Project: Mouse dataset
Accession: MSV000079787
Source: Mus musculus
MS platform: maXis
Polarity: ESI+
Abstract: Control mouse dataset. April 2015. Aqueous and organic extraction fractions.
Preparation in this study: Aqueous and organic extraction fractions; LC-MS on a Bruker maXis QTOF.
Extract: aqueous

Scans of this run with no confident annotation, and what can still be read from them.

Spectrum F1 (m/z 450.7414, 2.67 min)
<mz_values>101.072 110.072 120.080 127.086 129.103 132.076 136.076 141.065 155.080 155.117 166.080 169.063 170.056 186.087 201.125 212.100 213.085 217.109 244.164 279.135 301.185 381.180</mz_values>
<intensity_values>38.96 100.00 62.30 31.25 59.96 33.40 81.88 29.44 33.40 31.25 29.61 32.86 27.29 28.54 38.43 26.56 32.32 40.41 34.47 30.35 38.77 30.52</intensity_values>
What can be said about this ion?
Low-mass fragments fit 101.072 C4H9N2O+.

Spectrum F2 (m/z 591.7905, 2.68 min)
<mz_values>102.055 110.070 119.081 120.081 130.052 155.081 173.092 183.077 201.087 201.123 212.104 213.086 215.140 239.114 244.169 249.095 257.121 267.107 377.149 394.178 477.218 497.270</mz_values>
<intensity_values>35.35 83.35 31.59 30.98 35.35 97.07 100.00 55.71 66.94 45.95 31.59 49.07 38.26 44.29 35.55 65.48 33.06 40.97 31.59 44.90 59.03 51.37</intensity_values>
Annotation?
Low-mass fragments fit 102.055 C4H8NO2+.

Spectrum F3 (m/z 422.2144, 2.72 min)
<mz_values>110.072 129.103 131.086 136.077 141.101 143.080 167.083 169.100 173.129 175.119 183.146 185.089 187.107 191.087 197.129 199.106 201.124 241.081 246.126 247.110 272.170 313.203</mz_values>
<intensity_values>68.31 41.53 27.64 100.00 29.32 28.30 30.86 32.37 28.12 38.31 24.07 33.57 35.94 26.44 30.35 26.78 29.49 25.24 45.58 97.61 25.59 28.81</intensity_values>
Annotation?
Low-mass fragments fit 131.086 C10H11+.
